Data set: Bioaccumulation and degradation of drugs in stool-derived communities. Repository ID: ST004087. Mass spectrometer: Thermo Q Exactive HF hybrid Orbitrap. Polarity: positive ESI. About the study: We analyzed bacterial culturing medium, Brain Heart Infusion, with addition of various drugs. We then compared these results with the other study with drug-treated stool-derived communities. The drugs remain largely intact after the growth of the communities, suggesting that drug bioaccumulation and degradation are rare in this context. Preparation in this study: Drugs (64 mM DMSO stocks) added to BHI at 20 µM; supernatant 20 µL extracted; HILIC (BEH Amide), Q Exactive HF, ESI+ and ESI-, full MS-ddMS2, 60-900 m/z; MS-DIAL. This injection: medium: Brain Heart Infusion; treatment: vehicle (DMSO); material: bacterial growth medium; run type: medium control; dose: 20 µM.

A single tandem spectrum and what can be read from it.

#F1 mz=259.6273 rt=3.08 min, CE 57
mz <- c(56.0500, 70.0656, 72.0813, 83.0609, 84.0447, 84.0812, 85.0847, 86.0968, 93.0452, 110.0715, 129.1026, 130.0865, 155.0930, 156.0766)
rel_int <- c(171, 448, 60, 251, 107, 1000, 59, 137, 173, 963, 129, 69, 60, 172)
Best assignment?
Fragments with one fitting formula: 56.0500 C3H6N+. The spectrum may be mixed.
